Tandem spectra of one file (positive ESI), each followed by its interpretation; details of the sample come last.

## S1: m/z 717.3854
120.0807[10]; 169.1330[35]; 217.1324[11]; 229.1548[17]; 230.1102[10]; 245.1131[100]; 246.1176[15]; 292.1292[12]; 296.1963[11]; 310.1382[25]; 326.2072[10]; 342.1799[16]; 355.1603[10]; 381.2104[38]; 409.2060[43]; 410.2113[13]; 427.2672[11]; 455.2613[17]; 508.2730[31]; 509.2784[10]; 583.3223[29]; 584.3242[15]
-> No confident formula. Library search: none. Retention 4.4 min.

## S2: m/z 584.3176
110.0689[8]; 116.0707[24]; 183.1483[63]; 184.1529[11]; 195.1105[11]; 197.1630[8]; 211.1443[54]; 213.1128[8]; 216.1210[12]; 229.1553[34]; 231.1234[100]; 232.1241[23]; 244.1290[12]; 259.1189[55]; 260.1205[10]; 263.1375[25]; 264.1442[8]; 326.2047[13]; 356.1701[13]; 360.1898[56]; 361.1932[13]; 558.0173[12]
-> Small ions: 116.0707 C5H10NO2+. No confident formula. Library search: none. Retention 4.4 min.

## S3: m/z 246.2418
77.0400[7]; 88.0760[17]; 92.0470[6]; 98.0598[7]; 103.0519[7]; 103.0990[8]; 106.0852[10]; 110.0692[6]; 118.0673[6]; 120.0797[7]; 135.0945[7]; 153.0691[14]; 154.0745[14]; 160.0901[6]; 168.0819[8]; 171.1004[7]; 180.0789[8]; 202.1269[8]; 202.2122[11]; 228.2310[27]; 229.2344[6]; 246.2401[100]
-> Best ion formula, uncertain: C14H32NO2+. Retention 4.6 min.

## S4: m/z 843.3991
101.0699[2] "C4H9N2O+"; 155.0788[1]; 211.1444[2]; 215.1378[3]; 229.1540[7]; 230.1124[4]; 230.1578[2]; 245.1119[7]; 246.1135[2]; 326.2055[3]; 342.1797[2]; 344.1824[2]; 355.1576[1]; 360.1920[2]; 365.2158[2]; 519.2856[2]; 583.3231[2]; 771.4059[4]; 799.4220[2]; 815.4000[2]; 823.4214[2]; 843.3986[100] "C41H56N8NaO10+ precursor"
-> Best ion formula, uncertain: C41H56N8NaO10+. This ion alone may not settle the call. (p = 0.73). Retention 4.5 min.

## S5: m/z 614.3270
116.0707[16] "C5H10NO2+"; 157.1337[4]; 166.0607[5] "C7H8N3O2+"; 176.0439[5]; 183.1489[46] "C10H19N2O+"; 184.1506[5]; 194.0543[7]; 211.1435[47] "C11H19N2O2+"; 212.1478[9]; 229.1559[11] "C11H21N2O3+"; 230.1155[6]; 244.1300[4]; 259.1172[9]; 261.1341[100]; 262.1372[24]; 263.1373[6]; 289.1290[52]; 290.1308[9]; 326.2047[19]; 327.2075[5]; 360.1936[4]; 386.1818[13]
-> Best ion formula, uncertain: C30H44N7O7+. (p = 0.57). Retention 4.4 min.

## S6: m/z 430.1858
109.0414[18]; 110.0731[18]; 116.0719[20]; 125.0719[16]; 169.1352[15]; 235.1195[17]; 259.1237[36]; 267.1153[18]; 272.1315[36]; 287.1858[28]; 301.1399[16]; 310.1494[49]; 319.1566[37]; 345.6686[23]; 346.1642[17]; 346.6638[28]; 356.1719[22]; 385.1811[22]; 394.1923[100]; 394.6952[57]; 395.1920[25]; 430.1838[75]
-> Small ions: 116.0719 C5H10NO2+. No confident formula. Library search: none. Retention 4.5 min.

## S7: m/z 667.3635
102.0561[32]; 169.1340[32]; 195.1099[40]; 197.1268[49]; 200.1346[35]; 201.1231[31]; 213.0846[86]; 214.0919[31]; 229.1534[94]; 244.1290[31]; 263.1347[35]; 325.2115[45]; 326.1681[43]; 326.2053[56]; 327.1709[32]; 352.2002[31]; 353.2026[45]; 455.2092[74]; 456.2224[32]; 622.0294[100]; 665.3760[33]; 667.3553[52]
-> Best ion formula, uncertain: C34H48N7O7+. The selected precursor is its M+1 isotope peak. (p = 0.72). Retention 4.6 min.

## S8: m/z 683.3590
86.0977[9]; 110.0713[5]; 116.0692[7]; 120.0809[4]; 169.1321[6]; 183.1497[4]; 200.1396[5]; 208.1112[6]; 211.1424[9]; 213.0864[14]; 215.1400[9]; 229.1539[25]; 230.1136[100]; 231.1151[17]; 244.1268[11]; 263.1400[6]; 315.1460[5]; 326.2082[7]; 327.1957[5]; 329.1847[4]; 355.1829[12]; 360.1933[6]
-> Small ions: 116.0692 C5H10NO2+, 86.0977 C5H12N+. No confident formula. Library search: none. Retention 4.4 min.

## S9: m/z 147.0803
81.0316[8] "C5H5O+"; 91.0540[100] "C7H7+"; 92.0589[26]; 102.0468[8]; 103.0544[5] "C8H7+"; 104.0626[9]; 105.0707[26] "C8H9+"; 106.0757[6]; 115.0539[21] "C9H7+"; 116.0030[5]; 116.0600[10]; 117.0709[13] "C9H9+"; 118.0687[6]; 126.0376[6]; 126.0464[5]; 127.0539[21]; 128.0613[83]; 129.0694[52] "C10H9+"; 130.0693[8]; 131.0497[6] "C9H7O+"; 133.0323[6]; 145.0666[9]
-> Best ion formula, uncertain: C10H11O+. (p = 0.85). Retention 4.6 min.

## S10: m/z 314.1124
140.0484[6] "C10H6N+"; 167.0600[100] "C11H7N2+"; 168.0629[14]; 185.0708[86] "C11H9N2O+"; 186.0735[15]; 195.0554[16] "C12H7N2O+"; 200.1644[3]; 213.0652[36] "C12H9N2O2+"; 214.0698[4]; 250.0971[15] "C15H12N3O+"; 251.0988[3]; 268.1078[21] "C15H14N3O2+"; 269.1085[5]; 296.1019[5] "C16H14N3O3+"; 312.1106[4]
-> [M+H]+ of C16H15N3O4; best candidate, uncertain: CC(O)C(NC(=O)c1cc2c(cn1)[nH]c1ccccc12)C(=O)O. (p = 0.61). Retention 4.6 min.
Possible structures for C16H15N3O4 [M+H]+ (probability): CC(O)C(NC(=O)c1cc2c(cn1)[nH]c1ccccc12)C(=O)O (0.61); CC(O)C(NC(=O)c1nccc2c1[nH]c1ccccc12)C(=O)O (in silico) (0.04); something else (0.35)

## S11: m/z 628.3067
86.0969[9] "C5H12N+"; 116.0709[29] "C5H10NO2+"; 129.1011[9]; 169.0752[9]; 183.1482[71] "C10H19N2O+"; 184.1491[12]; 197.1297[10] "C10H17N2O2+"; 211.1426[47]; 212.1458[9]; 217.1320[9]; 229.1536[37] "C11H21N2O3+"; 231.1267[9]; 263.1381[13]; 274.1296[9]; 275.1132[100]; 276.1152[12]; 303.1081[47]; 324.1295[12]; 326.2047[25]; 374.1839[10]; 400.1627[14]; 402.1776[9]
-> Best ion formula, uncertain: C27H46N7O8S+. The call may need more than this one scan. (p = 0.50). Retention 4.3 min.

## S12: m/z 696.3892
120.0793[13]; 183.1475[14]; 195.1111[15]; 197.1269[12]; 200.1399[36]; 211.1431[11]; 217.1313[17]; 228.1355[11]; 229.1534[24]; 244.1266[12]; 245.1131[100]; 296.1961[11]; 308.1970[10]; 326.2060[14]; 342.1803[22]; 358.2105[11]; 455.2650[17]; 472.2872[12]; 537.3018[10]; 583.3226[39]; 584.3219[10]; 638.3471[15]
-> No confident formula. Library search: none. Retention 4.5 min.

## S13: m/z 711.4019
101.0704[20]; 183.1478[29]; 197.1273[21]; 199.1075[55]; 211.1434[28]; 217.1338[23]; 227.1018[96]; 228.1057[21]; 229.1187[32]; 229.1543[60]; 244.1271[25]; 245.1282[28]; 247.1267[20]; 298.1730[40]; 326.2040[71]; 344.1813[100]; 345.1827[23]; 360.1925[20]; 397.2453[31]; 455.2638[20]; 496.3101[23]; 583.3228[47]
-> Small ions: 101.0704 C4H9N2O+. No confident formula. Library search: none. Retention 4.4 min.

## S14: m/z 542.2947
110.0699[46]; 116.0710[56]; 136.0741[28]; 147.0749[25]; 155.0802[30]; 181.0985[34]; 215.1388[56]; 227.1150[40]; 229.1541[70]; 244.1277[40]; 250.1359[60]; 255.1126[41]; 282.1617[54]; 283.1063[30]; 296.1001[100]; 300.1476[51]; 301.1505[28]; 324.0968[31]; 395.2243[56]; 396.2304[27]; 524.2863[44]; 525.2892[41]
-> Neutral losses: H2O to 524.2863. Small ions: 147.0749 C5H11N2O3+, 116.0710 C5H10NO2+. No confident formula. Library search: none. Retention 4.4 min.

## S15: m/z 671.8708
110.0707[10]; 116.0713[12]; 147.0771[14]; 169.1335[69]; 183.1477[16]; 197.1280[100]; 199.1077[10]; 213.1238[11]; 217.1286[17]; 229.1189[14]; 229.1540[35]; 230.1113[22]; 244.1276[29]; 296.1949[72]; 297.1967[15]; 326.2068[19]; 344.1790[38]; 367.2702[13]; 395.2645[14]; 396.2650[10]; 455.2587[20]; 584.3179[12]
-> Small ions: 116.0713 C5H10NO2+. No confident formula. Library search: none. Retention 4.4 min.

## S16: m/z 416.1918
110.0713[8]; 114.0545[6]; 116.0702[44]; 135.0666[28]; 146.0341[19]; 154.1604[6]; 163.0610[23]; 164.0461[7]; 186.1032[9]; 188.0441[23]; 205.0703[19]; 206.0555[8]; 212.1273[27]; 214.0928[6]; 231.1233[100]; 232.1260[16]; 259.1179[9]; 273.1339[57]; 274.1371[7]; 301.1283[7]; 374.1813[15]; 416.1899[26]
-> Neutral losses: C2H2O to 374.1813. Small ions: 154.1604 C10H20N+, 116.0702 C5H10NO2+. No confident formula. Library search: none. Retention 4.4 min.

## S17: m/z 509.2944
86.0971[8] "C5H12N+"; 110.0693[8]; 116.0697[32] "C5H10NO2+"; 129.1032[10] "C6H13N2O+"; 156.1013[22] "C8H14NO2+"; 158.0820[7] "C7H12NO3+"; 159.0943[7]; 183.1494[20] "C10H19N2O+"; 211.1446[12] "C11H19N2O2+"; 215.1400[9] "C10H19N2O3+"; 217.1315[9]; 229.1533[32] "C11H21N2O3+"; 244.1676[11]; 245.1130[11] "C10H17N2O5+"; 252.1499[9] "C16H18N3+"; 253.1578[10]; 259.1329[8] "C16H19O3+"; 266.1631[12]; 281.1474[100]; 282.1494[22]; 283.1269[13]; 326.2075[17] "C16H28N3O4+"
-> Ion C25H41N4O7+, likely [M+H]+ of C25H40N4O7; structure open. Class: Polypeptides. This scan alone may not settle the call. (p = 0.86). Retention 4.6 min.

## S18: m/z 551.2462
211.1406[6]; 227.1177[7]; 229.1533[12]; 243.1353[4]; 251.1372[26]; 252.1364[6]; 255.1154[14]; 295.1036[7]; 305.0890[19]; 323.0982[22]; 324.1030[7]; 326.2063[4]; 341.1101[8]; 420.1517[38] "C21H23N3NaO5+"; 421.1519[9]; 437.1757[4]; 438.1606[58] "C21H25N3NaO6+"; 439.1639[15]; 505.2405[13] "C26H34N4NaO5+"; 533.2356[45] "C27H34N4NaO6+"; 534.2374[14]; 551.2451[100] "C27H36N4NaO7+ precursor"
-> Best ion formula, uncertain: C27H36N4NaO7+. This scan alone may not settle the call. (p = 0.70). Retention 4.4 min.

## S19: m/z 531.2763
110.0698[10]; 116.0718[11] "C5H10NO2+"; 120.0841[13]; 146.0592[8]; 172.0378[7]; 173.0692[8]; 183.1493[17] "C10H19N2O+"; 211.1404[9]; 229.1247[10]; 235.1024[9]; 251.1362[8]; 263.1371[7]; 273.1328[7]; 321.1389[12]; 348.1895[15]; 376.1783[8]; 388.2174[9]; 389.2274[7]; 418.1922[14] "C19H29N3NaO6+"; 434.2253[17]; 435.2240[8]; 531.2787[100] "C25H40N4NaO7+ precursor"
-> Ion C25H40N4NaO7+, likely [M+Na]+ of C25H40N4O7; structure open. This scan alone may not settle the call. (p = 0.89). Retention 4.6 min.

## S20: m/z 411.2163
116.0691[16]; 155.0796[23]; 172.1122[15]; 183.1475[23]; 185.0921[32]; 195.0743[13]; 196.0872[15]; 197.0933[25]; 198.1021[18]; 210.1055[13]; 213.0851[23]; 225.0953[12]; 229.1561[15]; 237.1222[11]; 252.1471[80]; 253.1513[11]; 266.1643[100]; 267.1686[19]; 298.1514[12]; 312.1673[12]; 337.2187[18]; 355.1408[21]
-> Neutral losses: C2H2O3 to 337.2187. Small ions: 116.0691 C5H10NO2+. No confident formula. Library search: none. Retention 4.5 min.

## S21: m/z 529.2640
130.0634[8]; 227.1171[97] "C14H15N2O+"; 228.1201[14]; 229.1536[11] "C11H21N2O3+"; 255.1124[100] "C15H15N2O2+"; 256.1153[16]; 257.1188[4]; 283.1068[31]; 284.1105[5]; 380.1595[3]
-> Best ion formula, uncertain: C27H37N4O7+. This ion alone may not settle the call. (p = 0.56). Retention 4.5 min.

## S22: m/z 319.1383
81.0456[8] "C4H5N2+"; 108.0548[40] "C5H6N3+"; 110.0705[17] "C5H8N3+"; 118.0396[24] "C6H4N3+"; 120.0539[21] "C6H6N3+"; 136.0506[9] "C6H6N3O+"; 136.0745[8]; 146.0342[76] "C7H4N3O+"; 147.0371[10]; 148.0489[19] "C7H6N3O+"; 163.0609[80] "C7H7N4O+"; 164.0473[12]; 174.0908[8] "C11H12NO+"; 186.0999[11]; 204.1142[8] "C11H14N3O+"; 214.0981[13] "C12H12N3O+"; 231.1229[100] "C12H15N4O+"; 232.1269[24]; 233.1382[20] "C12H17N4O+"; 277.1289[97] "C13H17N4O3+"; 278.1322[19]; 319.1406[15] "C15H19N4O4+ precursor"
-> Ion C15H19N4O4+, likely [M+H]+ of C15H18N4O4; structure open. (p = 0.82). Retention 4.4 min.

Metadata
Source given for the study: environmental samples
Mass spectrometer: maXis
Study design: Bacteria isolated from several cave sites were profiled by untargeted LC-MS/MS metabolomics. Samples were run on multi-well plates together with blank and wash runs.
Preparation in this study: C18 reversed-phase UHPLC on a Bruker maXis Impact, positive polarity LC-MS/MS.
Setting: cave
Material: bacterial isolate
Study: Cave Bacteria Metabolic Profiling
Accession: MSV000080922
